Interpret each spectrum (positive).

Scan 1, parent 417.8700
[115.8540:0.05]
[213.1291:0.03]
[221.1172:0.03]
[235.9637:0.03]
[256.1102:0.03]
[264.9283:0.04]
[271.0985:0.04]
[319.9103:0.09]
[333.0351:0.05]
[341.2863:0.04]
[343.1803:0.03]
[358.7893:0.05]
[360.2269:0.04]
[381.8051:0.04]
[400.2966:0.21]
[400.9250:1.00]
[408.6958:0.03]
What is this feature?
Reads as inorganic or metal-containing ion. This scan alone may not settle the call. (p = 0.78). Retention time: 23 s.

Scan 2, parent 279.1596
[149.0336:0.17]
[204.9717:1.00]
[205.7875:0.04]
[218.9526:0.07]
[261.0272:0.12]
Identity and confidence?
Best ion formula, uncertain: C16H23O4+. This scan alone may not settle the call. Much of the strong signal is not assigned to this ion. Retention time: 82 s.

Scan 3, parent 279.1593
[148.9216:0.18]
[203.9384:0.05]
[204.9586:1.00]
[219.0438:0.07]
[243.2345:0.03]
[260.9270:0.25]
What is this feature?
Best ion formula, uncertain: C16H23O4+. This scan alone may not settle the call. Much of the strong signal is not assigned to this ion. Retention time: 57 s.

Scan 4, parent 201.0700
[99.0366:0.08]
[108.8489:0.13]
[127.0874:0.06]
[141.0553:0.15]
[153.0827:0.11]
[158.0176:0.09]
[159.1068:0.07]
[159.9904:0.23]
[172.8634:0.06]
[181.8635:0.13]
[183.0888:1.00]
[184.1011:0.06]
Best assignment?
By mass alone: 127.0874 C6H11N2O+. Retention time: 67 s.

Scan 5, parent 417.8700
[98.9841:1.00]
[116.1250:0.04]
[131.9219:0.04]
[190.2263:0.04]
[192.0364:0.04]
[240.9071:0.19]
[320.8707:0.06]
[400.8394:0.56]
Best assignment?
Reads as inorganic or metal-containing ion. (p = 0.80). Retention time: 73 s.

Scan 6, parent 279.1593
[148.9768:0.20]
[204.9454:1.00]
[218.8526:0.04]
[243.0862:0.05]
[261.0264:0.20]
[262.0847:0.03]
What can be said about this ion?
Best ion formula, uncertain: C16H23O4+. This scan alone may not settle the call. Much of the strong signal is not assigned to this ion. Retention time: 31 s.

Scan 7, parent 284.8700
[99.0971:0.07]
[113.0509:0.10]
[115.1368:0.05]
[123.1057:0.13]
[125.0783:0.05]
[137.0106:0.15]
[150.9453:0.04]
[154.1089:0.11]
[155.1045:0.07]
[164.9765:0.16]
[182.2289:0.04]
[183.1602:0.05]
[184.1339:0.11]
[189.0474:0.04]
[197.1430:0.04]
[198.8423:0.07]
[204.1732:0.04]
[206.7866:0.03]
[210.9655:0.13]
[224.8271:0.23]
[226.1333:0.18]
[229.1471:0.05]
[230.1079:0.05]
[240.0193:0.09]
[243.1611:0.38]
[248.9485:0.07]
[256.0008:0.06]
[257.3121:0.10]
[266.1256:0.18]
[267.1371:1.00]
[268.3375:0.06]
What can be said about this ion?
Reads as inorganic or metal-containing ion. This scan alone may not settle the call. (p = 0.78). Retention time: 62 s.

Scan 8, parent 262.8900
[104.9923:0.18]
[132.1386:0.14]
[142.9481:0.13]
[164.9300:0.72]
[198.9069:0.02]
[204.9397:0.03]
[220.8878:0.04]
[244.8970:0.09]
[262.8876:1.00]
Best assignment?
Reads as inorganic or metal-containing ion. (p = 0.80). Retention time: 11 s.

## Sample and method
Sample origin: Homo sapiens
Instrument: LTQ Velos ETD
Run details: material: blood plasma; method: LC-MS/MS lipidomics positive mode; clinical group: undiagnosed disease network participant (proband or relative)
Data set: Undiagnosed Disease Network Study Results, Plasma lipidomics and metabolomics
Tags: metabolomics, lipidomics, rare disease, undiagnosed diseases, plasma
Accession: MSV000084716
